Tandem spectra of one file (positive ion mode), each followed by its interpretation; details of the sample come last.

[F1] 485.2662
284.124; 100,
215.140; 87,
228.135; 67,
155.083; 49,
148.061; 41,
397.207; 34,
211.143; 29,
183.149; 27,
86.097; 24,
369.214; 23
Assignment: Low-mass fragments fit 148.061 C5H10NO4+, 86.097 C5H12N+. It comes off at 3.9 min.

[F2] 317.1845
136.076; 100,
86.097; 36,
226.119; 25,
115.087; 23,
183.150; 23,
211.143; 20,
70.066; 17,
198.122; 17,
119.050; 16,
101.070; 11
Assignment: Low-mass fragments fit 136.076 C8H10NO+, 86.097 C5H12N+. It comes off at 4.0 min.

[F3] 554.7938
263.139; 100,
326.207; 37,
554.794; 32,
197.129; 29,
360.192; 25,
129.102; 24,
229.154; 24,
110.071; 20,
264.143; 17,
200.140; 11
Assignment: Low-mass fragments fit 129.102 C6H13N2O+, 110.071 C5H8N3+. It comes off at 4.0 min.

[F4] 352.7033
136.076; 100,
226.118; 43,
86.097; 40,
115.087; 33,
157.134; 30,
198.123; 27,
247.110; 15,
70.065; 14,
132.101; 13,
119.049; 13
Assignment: Low-mass fragments fit 136.076 C8H10NO+, 115.087 C5H11N2O+, 70.065 C4H8N+. It comes off at 4.1 min.

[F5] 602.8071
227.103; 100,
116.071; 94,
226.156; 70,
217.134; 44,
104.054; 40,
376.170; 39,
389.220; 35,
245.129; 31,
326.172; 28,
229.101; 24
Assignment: Low-mass fragments fit 116.071 C5H10NO2+. It comes off at 4.1 min.

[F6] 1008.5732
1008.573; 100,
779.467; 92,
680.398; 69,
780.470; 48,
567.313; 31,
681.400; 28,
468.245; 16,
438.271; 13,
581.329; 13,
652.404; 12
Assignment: [M+H]+ of C46H77N11O14; a weak lead is CCC(C)C(NC(=O)C(CCC(=O)O)NC(=O)C(CC(C)C)NC(=O)C(CCC(N)=O)NC(=O)C1CCCN1C(=O)C(N)C(C)C)C(=O)NC(C(=O)N1CCCC1C(=O)NC(CC(N)=O)C(=O)O)C(C)C or something close to it. (p = 0.64). It comes off at 4.1 min.
Possible structures for C46H77N11O14 [M+H]+ (probability): CCC(C)C(NC(=O)C(CCC(=O)O)NC(=O)C(CC(C)C)NC(=O)C(CCC(N)=O)NC(=O)C1CCCN1C(=O)C(N)C(C)C)C(=O)NC(C(=O)N1CCCC1C(=O)NC(CC(N)=O)C(=O)O)C(C)C (0.64); none of these (0.36)

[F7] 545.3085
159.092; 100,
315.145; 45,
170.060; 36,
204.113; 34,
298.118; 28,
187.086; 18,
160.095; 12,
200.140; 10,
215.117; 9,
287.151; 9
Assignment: Likely formula C27H40N6O6 ([M+H]+, ion C27H41N6O6+). (p = 0.89). It comes off at 4.2 min.
Possible structures for C27H40N6O6 [M+H]+ (probability): CC(C)CC(NC(=O)C(NC(=O)C(CCC(N)=O)NC(=O)C(N)Cc1c[nH]c2ccccc12)C(C)C)C(=O)O (in silico) (0.12); CCC(C)C(NC(=O)C(NC(=O)C(CCC(N)=O)NC(=O)C(N)Cc1c[nH]c2ccccc12)C(C)C)C(=O)O (in silico) (0.07); none of these (0.81)
Annotated peaks: 159.092: C10H11N2+; 170.060: C11H8NO+; 187.086: C11H11N2O+; 200.140: C9H18N3O2+; 204.113: C11H14N3O+; 215.117: C13H15N2O+; 287.151: C15H19N4O2+; 298.118: C16H16N3O3+; 315.145: C16H19N4O3+

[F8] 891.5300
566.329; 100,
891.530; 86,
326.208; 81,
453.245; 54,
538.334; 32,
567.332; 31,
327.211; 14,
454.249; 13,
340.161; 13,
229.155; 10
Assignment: [M+H]+ of C42H70N10O11; a weak lead is CCC(C)C(NC(=O)C(CC(N)=O)NC(=O)C(CCC(N)=O)NC(=O)C1CCCN1C(=O)C(N)CC(C)C)C(=O)N1CCCC1C(=O)N1CCCC1C(=O)NC(CC(C)C)C(=O)O or something close to it. (p = 0.51). It comes off at 4.2 min.
Possible structures for C42H70N10O11 [M+H]+ (probability): CCC(C)C(NC(=O)C(CC(N)=O)NC(=O)C(CCC(N)=O)NC(=O)C1CCCN1C(=O)C(N)CC(C)C)C(=O)N1CCCC1C(=O)N1CCCC1C(=O)NC(CC(C)C)C(=O)O (0.13); none of these (0.87)
Annotated peaks: 229.155: C11H21N2O3+; 326.208: C16H28N3O4+; 891.530: C42H71N10O11+ precursor

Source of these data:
Source given for the study: food fermentation metagenome
Instrument: maXis
Preparation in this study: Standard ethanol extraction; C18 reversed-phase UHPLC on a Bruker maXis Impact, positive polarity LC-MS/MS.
Sample: extract: ethanol; food category: Cheese_cow_hard; material: cheddar cheese; method: C18 RP-UHPLC, positive, maXis Impact
Title: GFOP - Food - Plate7 cheese
Keywords: Global FoodOmics Food cheese untargeted
